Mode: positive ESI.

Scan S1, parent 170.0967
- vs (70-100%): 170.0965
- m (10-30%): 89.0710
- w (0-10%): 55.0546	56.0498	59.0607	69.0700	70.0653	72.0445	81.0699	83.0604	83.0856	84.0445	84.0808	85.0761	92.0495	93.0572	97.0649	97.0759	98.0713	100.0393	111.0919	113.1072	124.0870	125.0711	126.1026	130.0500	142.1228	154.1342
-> Best ion formula, uncertain: C12H12N+. Eluted at 11.0 min.

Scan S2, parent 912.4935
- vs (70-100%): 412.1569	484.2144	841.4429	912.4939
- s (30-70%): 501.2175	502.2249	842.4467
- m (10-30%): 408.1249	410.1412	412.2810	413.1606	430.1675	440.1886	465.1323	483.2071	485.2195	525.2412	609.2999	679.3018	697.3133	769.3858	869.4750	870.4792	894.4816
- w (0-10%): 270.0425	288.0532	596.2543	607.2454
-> Mass differences fit H2O to 894.4816. Eluted at 11.1 min.

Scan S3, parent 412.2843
- vs (70-100%): 214.1073
- s (30-70%): 182.1176 [C10H16NO2+]	412.2844 [C26H38NO3+ precursor]
- m (10-30%): 170.1176 [C9H16NO2+]	196.0967 [C10H14NO3+]	213.1638 [C16H21+]	231.1743 [C16H23O+]	394.2738 [C26H36NO2+ (loss of H2O)]
- w (0-10%): 95.0855	97.0648	107.0856	109.1012 [C8H13+]	119.0856 [C9H11+]	140.0343	143.0856 [C11H11+]	161.1324	183.1208	196.1333 [C11H18NO2+]	199.1482	201.1639 [C15H21+]	215.1108	217.1949 [C16H25+]	224.1645 [C13H22NO2+]	225.1638 [C17H21+]	243.1743	355.2131	384.2897 [C25H38NO2+ (loss of CO)]	395.2768
-> The ion is C26H38NO3+. Likely class: Prenol lipids. Eluted at 11.0 min.

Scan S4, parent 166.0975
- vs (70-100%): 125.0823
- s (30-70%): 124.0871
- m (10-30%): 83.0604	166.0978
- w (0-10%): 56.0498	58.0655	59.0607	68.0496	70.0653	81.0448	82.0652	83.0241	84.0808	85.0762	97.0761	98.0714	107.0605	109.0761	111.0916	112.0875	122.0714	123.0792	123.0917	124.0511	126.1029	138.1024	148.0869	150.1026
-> Likely formula C8H11N3O ([M+H]+, ion C8H12N3O+). Eluted at 11.0 min.

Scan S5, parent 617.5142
- vs (70-100%): 617.5136 [C39H69O5+ precursor]
- m (10-30%): 67.0545 [C5H7+]	69.0701 [C5H9+]	81.0700 [C6H9+]	83.0856 [C6H11+]	95.0855 [C7H11+]	109.1012 [C8H13+]	121.1012 [C9H13+]	599.5038 [C39H67O4+ (loss of H2O)]
- w (0-10%): 55.0546 [C4H7+]	57.0702 [C4H9+]	79.0544 [C6H7+]	93.0700 [C7H9+]	97.1013 [C7H13+]	105.0701 [C8H9+]	107.0857 [C8H11+]	119.0857 [C9H11+]	123.1169 [C9H15+]	131.0858 [C10H11+]	133.1013 [C10H13+]	135.1171 [C10H15+]	137.1324 [C10H17+]	145.1017 [C11H13+]	147.1171 [C11H15+]	149.1325 [C11H17+]	163.1480 [C12H19+]	339.2887 [C21H39O3+]	525.4686 [C36H61O2+ (loss of C3H8O3)]
-> Best ion formula, uncertain: C39H69O5+. Eluted at 11.0 min.

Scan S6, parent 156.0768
- vs (70-100%): 110.0714 [C5H8N3+ (loss of CH2O2)]	114.0914
- s (30-70%): 58.0654 [C3H8N+ (loss of C3H2N2O2)]	69.0449 [C3H5N2+ (loss of C3H5NO2)]	98.0475	114.1025	116.1070	139.0744 [C6H9N3O+•]
- m (10-30%): 69.0700 [C5H9+ (loss of CHN3O2)]	70.0652 [C4H8N+ (loss of C2H2N2O2)]	72.0809 [C4H10N+ (loss of C2N2O2)]	85.0761 [C4H9N2+ (loss of C2HNO2)]	95.0855	97.0649	97.0760 [C5H9N2+ (loss of CHNO2)]	98.0965	111.0919	112.0872 [C5H10N3+ (loss of CO2)]	113.1073	114.0665 [C4H8N3O+ (loss of C2H2O)]	115.0502 [C4H7N2O2+ (loss of C2H3N)]	115.0947	128.1071	138.1024	139.1224	156.0776 [C6H10N3O2+ precursor]
- w (0-10%): 67.0544 [C5H7+ (loss of CH3N3O2)]	87.0919
-> The ion is C6H10N3O2+. Eluted at 10.8 min.

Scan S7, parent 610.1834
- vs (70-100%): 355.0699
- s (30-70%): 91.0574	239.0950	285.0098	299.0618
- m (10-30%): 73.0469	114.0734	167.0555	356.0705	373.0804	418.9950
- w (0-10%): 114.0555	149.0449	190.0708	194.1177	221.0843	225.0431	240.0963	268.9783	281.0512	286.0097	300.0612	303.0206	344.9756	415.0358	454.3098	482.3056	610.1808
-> Likely siloxane background ion. Eluted at 11.0 min.

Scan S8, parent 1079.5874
- vs (70-100%): 680.3109	882.4809 [C41H68N7O14+]
- s (30-70%): 412.1572	438.1409	451.1176	465.1332	609.2614	666.2922	864.4728	912.4950
- m (10-30%): 424.1280	448.1284	453.1891	467.2079	483.2070	484.2131	525.2402	593.2275	595.2408	607.2513	637.2950	648.2868	650.2970	811.4334	865.4747	878.4811 [C48H68N3O12+]	883.4903	896.4879
-> Best ion formula, uncertain: C51H83N8O17+. Eluted at 10.8 min.

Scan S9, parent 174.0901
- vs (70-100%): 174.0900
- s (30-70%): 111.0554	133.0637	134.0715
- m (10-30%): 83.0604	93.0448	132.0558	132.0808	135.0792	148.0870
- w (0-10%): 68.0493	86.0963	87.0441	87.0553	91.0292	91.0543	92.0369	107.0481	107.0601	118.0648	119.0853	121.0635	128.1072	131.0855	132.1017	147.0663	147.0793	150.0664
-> Low-mass fragments fit 147.0663 C7H7N4+, 134.0715 C7H8N3+, 132.0808 C9H10N+, 132.0558 C7H6N3+, 119.0853 C9H11+, 118.0648 C8H8N+, 107.0601 C6H7N2+, 91.0543 C7H7+, 86.0963 C5H12N+. Eluted at 10.8 min.

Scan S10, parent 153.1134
- vs (70-100%): 112.0180	112.0871 [C5H10N3+ (loss of C2H3N)]
- s (30-70%): 111.0203	111.0917 [C6H11N2+ (loss of CH2N2)]	153.1134 [C7H13N4+ precursor]
- m (10-30%): 70.0653 [C4H8N+ (loss of C3H5N3)]	71.0605 [C3H7N2+ (loss of C4H6N2)]	83.0492	83.0604 [C4H7N2+ (loss of C3H6N2)]	85.0761 [C4H9N2+ (loss of C3H4N2)]	88.0043	89.0020	95.0604 [C5H7N2+ (loss of C2H6N2)]	110.0715 [C5H8N3+ (loss of C2H5N)]	111.0801	112.0507	113.0710	136.0870 [C7H10N3+ (loss of NH3)]
- w (0-10%): 68.0496 [C4H6N+ (loss of C3H7N3)]	72.0445	93.0700	97.0096	97.0761 [C5H9N2+ (loss of C2H4N2)]	98.0073	100.0144	109.0761 [C6H9N2+ (loss of CH4N2)]	111.0441	113.0168
-> The ion is C7H13N4+. Eluted at 10.9 min.

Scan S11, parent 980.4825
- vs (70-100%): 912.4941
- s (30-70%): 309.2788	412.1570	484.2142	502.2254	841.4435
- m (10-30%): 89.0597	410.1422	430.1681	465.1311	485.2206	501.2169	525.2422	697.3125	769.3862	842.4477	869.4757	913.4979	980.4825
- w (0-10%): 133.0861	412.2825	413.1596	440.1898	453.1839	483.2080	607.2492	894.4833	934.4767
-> Low-mass fragments fit 133.0861 C6H13O3+, 89.0597 C4H9O2+. Eluted at 11.1 min.

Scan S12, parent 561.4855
- vs (70-100%): 81.0700 [C6H9+]	304.2635
- s (30-70%): 62.0603	67.0544 [C5H7+]	95.0856 [C7H11+]	109.1013 [C8H13+]	123.1166 [C9H15+]
- m (10-30%): 69.0701 [C5H9+]	83.0858 [C6H11+]	107.0856 [C8H11+]	279.2317 [C18H31O2+]	280.2641	305.2667	306.2782	322.2736	323.2787
- w (0-10%): 70.0652	93.0700 [C7H9+]	97.1012 [C7H13+]	121.1011 [C9H13+]	133.1016 [C10H13+]	135.1170 [C10H15+]	137.1330 [C10H17+]	147.1169 [C11H15+]	149.1325 [C11H17+]	261.2216 [C18H29O+]	282.2786	544.5094
-> Best ion formula, uncertain: C36H65O4+. A better scan would help confirm this. Eluted at 10.8 min.

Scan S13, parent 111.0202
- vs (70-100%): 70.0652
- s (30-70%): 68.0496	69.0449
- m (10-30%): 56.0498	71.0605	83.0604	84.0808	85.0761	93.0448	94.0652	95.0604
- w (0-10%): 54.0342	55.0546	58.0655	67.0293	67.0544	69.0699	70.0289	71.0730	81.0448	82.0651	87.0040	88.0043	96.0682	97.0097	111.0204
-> Unassigned. Eluted at 11.0 min.

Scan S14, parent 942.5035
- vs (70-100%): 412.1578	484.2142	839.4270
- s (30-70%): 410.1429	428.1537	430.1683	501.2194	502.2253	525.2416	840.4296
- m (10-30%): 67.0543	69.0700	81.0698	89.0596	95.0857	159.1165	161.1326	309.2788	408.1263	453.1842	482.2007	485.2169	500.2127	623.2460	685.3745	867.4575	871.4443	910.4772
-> Mass differences fit CH4O to 910.4772. Low-mass fragments fit 161.1326 C12H17+, 159.1165 C12H15+, 95.0857 C7H11+, 89.0596 C4H9O2+, 81.0698 C6H9+, 69.0700 C5H9+, 67.0543 C5H7+. Eluted at 10.9 min.

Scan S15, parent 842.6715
- vs (70-100%): 662.6078 [C42H80NO4+]
- s (30-70%): 60.0441 [C2H6NO+]	262.2530 [C18H32N+]	280.2636 [C18H34NO+]	680.6176 [C42H82NO5+]
- m (10-30%): 81.0700 [C6H9+]	95.0856 [C7H11+]	298.2740 [C18H36NO2+]	412.1568	413.1598	485.2174	644.5971 [C42H78NO3+]	663.6112	681.6199	770.3900
- w (0-10%): 67.0544 [C5H7+]	69.0700 [C5H9+]	83.0856 [C6H11+]	97.1013 [C7H13+]	109.1012 [C8H13+]	119.0856 [C9H11+]	121.1013 [C9H13+]	133.1011 [C10H13+]	245.2267 [C18H29+]	263.2339	424.3788 [C26H50NO3+]	484.2134	526.2448
-> Likely the lipid HexCer 42:2;O4 (C48H91NO10, [M+H]+). Eluted at 10.8 min.

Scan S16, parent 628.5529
- vs (70-100%): 313.2738 [C19H37O3+]
- s (30-70%): 57.0703 [C4H9+]	95.0855 [C7H11+]	575.5022 [C37H67O4+ (loss of 2 H2O + NH3)]
- m (10-30%): 67.0545 [C5H7+]	69.0700 [C5H9+]	71.0856 [C5H11+]	81.0700 [C6H9+]	83.0856 [C6H11+]	85.1013 [C6H13+]	109.1012 [C8H13+]	123.1171 [C9H15+]	337.2749 [C21H37O3+]	355.2827	593.5137 [C37H69O5+ (loss of H2O + NH3)]
- w (0-10%): 93.0702 [C7H9+]	97.1012 [C7H13+]	107.0854 [C8H11+]	121.1004 [C9H13+]	147.1172 [C11H15+]	155.1434 [C10H19O+]	245.2259 [C18H29+]	263.2372 [C18H31O+]	314.2762	342.2464	467.3724	594.5143	611.5252 [C37H71O6+ (loss of NH3)]
-> Best ion formula, uncertain: C37H74NO6+. Eluted at 10.9 min.

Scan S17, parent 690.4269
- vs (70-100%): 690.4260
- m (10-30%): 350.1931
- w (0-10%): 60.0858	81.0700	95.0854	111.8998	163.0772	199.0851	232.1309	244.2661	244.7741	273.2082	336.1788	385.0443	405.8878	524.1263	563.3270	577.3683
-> Low-mass fragments fit 95.0854 C7H11+, 81.0700 C6H9+. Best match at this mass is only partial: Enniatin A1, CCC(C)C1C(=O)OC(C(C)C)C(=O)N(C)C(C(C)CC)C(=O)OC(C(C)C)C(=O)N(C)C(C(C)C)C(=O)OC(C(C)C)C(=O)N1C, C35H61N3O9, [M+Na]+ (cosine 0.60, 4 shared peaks). Eluted at 10.8 min.

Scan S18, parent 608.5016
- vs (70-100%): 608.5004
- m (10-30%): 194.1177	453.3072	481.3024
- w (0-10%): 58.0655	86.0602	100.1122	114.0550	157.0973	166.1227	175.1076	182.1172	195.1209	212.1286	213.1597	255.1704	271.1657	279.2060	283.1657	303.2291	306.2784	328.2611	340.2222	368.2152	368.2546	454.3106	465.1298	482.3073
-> Best ion formula, uncertain: C38H67NNaO3+. Eluted at 10.8 min.

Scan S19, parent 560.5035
- vs (70-100%): 304.2636 [C20H34NO+]
- s (30-70%): 62.0603 [C2H8NO+]
- m (10-30%): 322.2741 [C20H36NO2+]	560.5038 [C34H67NNaO3+ precursor]
- w (0-10%): 67.0545 [C5H7+]	69.0702	70.0654	81.0699 [C6H9+]	93.0699	95.0856 [C7H11+]	98.0604	107.0857	109.1015 [C8H13+]	121.1013	123.1172	135.1173	137.1326	149.1331	165.0908 [C10H13O2+]	243.2107	261.2210	279.2321	280.2640	282.2792 [C18H36NO+]	300.2899	305.2676	306.2788 [C20H36NO+]	323.2777
-> A weak lead: Cer 34:1;O2, C34H67NO3, [M+Na]+. Another ion of the same compound would help confirm this. Eluted at 10.8 min.

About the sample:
Organism or sample type: Alternaria
Instrument: Q Exactive
Sample: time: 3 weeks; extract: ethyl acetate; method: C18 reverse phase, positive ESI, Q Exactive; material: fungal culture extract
Study: Chemical and Genetic Fungal Diversity
